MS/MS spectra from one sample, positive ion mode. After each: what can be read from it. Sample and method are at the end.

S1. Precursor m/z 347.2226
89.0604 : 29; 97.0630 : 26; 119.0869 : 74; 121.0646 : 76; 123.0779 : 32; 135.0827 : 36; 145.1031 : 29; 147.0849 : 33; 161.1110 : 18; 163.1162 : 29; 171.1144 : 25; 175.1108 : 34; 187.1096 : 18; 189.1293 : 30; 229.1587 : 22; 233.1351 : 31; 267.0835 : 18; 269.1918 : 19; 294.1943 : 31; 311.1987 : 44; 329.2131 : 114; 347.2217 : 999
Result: Ion formula C21H31O4+; adduct and structure open. It comes off at 159 s.

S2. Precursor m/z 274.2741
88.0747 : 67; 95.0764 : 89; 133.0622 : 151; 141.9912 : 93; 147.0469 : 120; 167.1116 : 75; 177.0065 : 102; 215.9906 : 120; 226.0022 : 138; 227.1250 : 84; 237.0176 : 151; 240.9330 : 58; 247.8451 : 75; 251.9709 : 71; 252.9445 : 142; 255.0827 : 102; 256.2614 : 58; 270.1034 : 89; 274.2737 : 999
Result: Ion formula probably C16H36NO2+. It comes off at 177 s.

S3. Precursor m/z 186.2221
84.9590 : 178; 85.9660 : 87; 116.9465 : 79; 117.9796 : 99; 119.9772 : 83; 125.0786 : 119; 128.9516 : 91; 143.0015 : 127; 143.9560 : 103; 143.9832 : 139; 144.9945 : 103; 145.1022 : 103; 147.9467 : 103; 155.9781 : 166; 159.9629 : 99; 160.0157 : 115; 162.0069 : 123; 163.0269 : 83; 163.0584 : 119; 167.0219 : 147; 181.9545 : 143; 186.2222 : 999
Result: Ion formula probably C12H28N+. Much of the strong signal is not assigned to this ion. It comes off at 177 s.

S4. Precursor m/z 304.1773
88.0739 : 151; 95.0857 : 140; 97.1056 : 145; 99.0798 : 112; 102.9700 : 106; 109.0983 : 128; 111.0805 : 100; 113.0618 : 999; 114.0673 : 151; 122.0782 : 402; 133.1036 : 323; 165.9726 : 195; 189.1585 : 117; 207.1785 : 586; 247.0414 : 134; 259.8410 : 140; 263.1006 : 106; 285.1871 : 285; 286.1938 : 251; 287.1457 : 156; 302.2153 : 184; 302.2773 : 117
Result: Ion formula C14H26NO6+; adduct and structure open. This scan alone may not settle the call. Much of the strong signal is not assigned to this ion. It comes off at 180 s.

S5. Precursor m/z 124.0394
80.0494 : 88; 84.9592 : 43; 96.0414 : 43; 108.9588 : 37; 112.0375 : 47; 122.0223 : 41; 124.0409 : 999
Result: Tentatively nicotinic acid, O=C(O)c1cccnc1 (C6H5NO2, [M+H]+). It comes off at 183 s.

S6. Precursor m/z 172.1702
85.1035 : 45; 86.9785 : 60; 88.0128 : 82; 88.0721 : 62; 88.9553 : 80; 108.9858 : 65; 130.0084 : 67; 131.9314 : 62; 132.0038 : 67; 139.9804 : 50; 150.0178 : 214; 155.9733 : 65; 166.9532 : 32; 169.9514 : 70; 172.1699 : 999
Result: Ion formula probably C10H22NO+. It comes off at 184 s.

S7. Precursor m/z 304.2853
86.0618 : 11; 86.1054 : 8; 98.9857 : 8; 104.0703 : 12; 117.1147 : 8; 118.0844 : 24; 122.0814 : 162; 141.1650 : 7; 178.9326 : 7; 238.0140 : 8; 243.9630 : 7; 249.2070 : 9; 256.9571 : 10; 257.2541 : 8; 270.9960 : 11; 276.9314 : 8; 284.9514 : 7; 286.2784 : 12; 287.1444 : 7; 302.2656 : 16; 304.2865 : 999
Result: Ion formula probably C17H38NO3+. (p = 0.85). It comes off at 184 s.
Annotated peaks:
104.0703 = C4H10NO2+
122.0814 = C4H12NO3+
141.1650 = C10H21+
304.2865 = C17H38NO3+ (precursor)

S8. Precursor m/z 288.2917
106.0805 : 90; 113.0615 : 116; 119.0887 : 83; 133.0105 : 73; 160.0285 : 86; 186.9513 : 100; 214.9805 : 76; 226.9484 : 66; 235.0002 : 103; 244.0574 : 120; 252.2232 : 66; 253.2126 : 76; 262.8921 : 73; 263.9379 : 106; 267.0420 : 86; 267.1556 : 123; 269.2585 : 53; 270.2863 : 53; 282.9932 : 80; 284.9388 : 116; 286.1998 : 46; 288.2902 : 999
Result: Ion formula probably C17H38NO2+. This scan alone may not settle the call. It comes off at 187 s.

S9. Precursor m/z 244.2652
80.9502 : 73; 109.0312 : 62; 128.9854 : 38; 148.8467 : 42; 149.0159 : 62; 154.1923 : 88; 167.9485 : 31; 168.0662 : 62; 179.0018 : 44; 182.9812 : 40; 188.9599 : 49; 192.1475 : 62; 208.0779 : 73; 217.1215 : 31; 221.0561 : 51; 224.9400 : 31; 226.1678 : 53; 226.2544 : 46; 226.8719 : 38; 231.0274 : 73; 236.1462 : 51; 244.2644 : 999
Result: Ion formula probably C15H34NO+. This scan alone may not settle the call. It comes off at 189 s.

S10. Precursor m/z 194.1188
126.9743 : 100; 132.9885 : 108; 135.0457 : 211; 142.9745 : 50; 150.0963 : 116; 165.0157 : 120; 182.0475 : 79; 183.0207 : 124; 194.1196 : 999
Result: Ion formula probably C11H16NO2+. This scan alone may not settle the call. It comes off at 190 s.

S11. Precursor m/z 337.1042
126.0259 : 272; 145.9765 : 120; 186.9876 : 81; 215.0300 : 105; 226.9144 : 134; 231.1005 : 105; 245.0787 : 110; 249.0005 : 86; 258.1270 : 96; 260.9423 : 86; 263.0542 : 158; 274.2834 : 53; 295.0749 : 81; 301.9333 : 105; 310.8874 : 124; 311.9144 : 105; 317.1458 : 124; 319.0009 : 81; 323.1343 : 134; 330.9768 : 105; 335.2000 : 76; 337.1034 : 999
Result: Ion formula C18H18NaO5+; adduct and structure open. Another ion of the same compound would help confirm this. It comes off at 190 s.

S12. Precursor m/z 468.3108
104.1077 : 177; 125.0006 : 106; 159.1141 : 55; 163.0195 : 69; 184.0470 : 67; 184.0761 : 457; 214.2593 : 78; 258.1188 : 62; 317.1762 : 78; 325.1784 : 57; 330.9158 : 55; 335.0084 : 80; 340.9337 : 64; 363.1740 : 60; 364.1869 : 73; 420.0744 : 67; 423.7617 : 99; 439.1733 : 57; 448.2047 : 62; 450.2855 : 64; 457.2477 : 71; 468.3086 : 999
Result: Ion formula probably C22H47NO7P+. It comes off at 206 s.

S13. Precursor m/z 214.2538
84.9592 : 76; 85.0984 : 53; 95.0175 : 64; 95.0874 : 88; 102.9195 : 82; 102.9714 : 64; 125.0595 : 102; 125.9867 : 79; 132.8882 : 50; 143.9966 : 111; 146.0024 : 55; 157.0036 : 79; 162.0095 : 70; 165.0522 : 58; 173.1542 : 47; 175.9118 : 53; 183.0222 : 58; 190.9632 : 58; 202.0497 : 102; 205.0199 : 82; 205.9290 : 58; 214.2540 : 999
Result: Ion formula C14H32N+; adduct and structure open. This scan alone may not settle the call. It comes off at 208 s.

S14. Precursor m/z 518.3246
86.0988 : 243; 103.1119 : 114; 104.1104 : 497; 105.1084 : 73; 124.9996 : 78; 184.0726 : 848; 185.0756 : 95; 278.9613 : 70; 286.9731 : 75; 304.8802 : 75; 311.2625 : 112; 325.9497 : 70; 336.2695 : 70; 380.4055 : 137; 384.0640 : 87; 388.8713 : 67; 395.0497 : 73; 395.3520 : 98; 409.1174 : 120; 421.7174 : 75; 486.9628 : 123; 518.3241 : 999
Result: Tentatively the lipid LPC 18:3 (C26H48NO7P, [M+H]+). It comes off at 209 s.

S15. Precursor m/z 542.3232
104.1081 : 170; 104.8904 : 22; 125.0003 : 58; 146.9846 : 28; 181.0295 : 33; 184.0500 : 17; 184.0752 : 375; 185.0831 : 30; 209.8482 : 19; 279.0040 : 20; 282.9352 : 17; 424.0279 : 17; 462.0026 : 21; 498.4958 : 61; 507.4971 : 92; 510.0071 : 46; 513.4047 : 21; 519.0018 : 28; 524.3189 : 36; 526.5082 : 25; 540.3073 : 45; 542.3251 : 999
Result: Ion C28H49NO7P+, likely [M+H]+ of C28H48NO7P; structure open. Class: Glycerophospholipids. (p = 0.81). It comes off at 211 s.
Annotated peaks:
104.1081 = C5H14NO+
125.0003 = C2H6O4P+
146.9846 = C4H4O4P+
184.0752 = C12H10NO+
542.3251 = C28H49NO7P+ (precursor)

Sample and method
Sample origin: Mus musculus
Mass spectrometer: maXis
Treatment: poly I:C, no Streptococcus
Material: serum
Data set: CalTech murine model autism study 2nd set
